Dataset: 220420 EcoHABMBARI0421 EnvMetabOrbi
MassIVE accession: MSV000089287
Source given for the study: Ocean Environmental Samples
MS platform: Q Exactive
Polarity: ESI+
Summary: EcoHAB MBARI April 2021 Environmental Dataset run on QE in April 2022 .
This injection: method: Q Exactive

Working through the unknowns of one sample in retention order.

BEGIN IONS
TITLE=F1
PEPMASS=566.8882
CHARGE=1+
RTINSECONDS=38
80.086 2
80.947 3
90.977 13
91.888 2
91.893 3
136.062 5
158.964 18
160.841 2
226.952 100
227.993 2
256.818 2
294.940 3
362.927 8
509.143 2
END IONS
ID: Reads as inorganic or metal-containing ion. Estimated probability 0.80.

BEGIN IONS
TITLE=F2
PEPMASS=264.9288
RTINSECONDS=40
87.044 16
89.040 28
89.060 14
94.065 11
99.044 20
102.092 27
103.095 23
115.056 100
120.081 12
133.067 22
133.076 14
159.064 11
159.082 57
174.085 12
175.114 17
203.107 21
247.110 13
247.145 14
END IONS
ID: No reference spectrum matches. Formula: undetermined.

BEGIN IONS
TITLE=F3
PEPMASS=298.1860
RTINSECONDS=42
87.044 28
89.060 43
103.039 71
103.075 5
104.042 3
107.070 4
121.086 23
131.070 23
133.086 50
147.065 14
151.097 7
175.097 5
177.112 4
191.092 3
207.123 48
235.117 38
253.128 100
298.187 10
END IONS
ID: [M+NH4]+ of C12H24O7; a weak lead is CCOC(=O)COCCOCCOCCOCCO or something close to it. Likely class: Carboxylic acids and derivatives. Estimated probability 0.51.
Fragment ions: 298.187 C12H28NO7+ precursor | 253.128 C10H21O7+ | 235.117 C10H19O6+ | 207.123 C9H19O5+ | 151.097 C6H15O4+ | 147.065 C6H11O4+ | 133.086 C6H13O3+ | 131.070 C6H11O3+ | 121.086 C5H13O3+ | 107.070 C4H11O3+ | 103.075 C5H11O2+ | 103.039 C4H7O3+ | 89.060 C4H9O2+ | 87.044 C4H7O2+
Possible structures for C12H24O7 [M+NH4]+ (probability): CCOC(=O)COCCOCCOCCOCCO 0.30 | other 0.70

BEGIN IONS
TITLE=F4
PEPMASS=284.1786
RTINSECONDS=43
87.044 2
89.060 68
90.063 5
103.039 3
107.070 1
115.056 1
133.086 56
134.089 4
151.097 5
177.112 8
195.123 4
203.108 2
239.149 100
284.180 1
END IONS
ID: C12H27O7+; most likely C12H26O7 as [M+H]+. No structure assigned. What was isolated is the M+1 isotope of that ion. Estimated probability 0.75.

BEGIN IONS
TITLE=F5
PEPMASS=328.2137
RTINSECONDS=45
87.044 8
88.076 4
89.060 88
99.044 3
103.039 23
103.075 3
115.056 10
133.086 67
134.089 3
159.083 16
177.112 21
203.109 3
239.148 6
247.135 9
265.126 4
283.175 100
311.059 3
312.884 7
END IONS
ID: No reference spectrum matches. Formula: undetermined. Low-mass fragments fit 133.086 C6H13O3+, 103.039 C4H7O3+, 89.060 C4H9O2+, 87.044 C4H7O2+. Possible markers: 133.086 (polyethylene glycol unit), 89.060 (polyethylene glycol unit).

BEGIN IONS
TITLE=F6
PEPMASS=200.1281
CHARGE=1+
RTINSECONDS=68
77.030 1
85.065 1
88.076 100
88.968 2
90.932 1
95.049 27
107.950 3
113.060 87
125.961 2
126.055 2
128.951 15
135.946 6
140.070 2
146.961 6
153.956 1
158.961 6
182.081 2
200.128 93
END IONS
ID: C10H18NO3+; most likely C10H17NO3 as [M+H]+. No structure assigned. Estimated probability 0.86.
Fragment ions: 200.128 C10H18NO3+ precursor | 113.060 C6H9O2+ | 95.049 C6H7O+ | 88.076 C4H10NO+

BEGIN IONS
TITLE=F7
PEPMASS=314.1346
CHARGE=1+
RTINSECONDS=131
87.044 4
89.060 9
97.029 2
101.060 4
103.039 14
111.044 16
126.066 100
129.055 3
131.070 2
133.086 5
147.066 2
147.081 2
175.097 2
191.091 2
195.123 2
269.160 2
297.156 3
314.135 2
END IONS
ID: Tentative composition C13H20N3O6+. Estimated probability 0.57.
Fragment ions: 314.135 C13H20N3O6+ precursor | 133.086 C6H13O3+ | 126.066 C5H8N3O+ | 111.044 C6H7O2+ | 103.039 C4H7O3+ | 101.060 C5H9O2+ | 89.060 C4H9O2+

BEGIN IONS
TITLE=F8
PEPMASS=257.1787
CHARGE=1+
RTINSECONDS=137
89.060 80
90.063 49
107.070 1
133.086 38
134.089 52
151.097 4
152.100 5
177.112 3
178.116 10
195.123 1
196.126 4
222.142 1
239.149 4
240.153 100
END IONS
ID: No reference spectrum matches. Formula: undetermined. Losses from the precursor: NH3 to 240.153.
